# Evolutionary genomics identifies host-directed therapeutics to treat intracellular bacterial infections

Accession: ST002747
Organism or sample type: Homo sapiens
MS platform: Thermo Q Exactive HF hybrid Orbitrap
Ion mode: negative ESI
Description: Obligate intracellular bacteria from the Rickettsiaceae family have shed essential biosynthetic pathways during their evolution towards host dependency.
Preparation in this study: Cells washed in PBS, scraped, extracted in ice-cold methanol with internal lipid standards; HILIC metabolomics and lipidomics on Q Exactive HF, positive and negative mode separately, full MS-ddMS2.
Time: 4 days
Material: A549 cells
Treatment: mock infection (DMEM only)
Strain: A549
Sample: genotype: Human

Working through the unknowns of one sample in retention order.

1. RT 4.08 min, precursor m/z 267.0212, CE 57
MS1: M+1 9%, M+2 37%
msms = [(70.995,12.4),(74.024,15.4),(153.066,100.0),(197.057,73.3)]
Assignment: [M+Cl]- of C8H12N2O4S; a weak lead is 2-[(3-acetyl-1,3-thiazolidine-4-carbonyl)amino]acetic acid, CC(=O)N1CSCC1C(=O)NCC(=O)O or something close to it. Likely class: Carboxylic acids and derivatives. This ion alone may not settle the call. Confidence 0.50.

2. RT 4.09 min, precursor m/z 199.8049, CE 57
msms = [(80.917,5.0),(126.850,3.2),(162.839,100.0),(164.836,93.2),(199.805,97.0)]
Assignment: Reads as inorganic or metal-containing ion. This scan alone may not settle the call. Confidence 0.78.

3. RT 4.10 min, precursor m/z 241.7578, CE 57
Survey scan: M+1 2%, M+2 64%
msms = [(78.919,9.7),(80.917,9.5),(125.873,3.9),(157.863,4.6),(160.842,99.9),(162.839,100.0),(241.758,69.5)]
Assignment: Reads as inorganic or metal-containing ion. Confidence 0.80.

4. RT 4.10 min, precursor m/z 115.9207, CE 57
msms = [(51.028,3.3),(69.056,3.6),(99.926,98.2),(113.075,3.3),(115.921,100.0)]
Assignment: Reads as inorganic or metal-containing ion. Confidence 0.65.

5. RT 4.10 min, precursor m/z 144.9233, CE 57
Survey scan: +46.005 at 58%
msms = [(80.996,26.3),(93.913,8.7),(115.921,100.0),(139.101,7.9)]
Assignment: Reads as inorganic or metal-containing ion. Confidence 0.65.

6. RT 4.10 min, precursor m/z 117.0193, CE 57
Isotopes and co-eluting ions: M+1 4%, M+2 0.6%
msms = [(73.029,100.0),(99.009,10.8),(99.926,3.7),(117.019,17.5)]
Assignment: Losses from the precursor: H2O to 99.009, CO2 to 73.029. Fragment formulas: 99.009 C4H3O3-, 73.029 C3H5O2-. [M-H]- of C4H6O4, probably Succinic acid, O=C(O)CCC(=O)O. Confidence 0.73.
Ranked candidates for C4H6O4 [M-H]-: Succinic acid, O=C(O)CCC(=O)O, p=0.73 | not listed, p=0.27

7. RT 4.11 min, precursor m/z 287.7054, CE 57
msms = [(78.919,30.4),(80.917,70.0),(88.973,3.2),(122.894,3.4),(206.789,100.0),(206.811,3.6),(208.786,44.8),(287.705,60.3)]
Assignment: Reads as inorganic or metal-containing ion. Confidence 0.80.

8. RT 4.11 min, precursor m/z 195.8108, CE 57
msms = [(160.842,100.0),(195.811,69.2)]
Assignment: Reads as inorganic or metal-containing ion. This scan alone may not settle the call. Confidence 0.78.
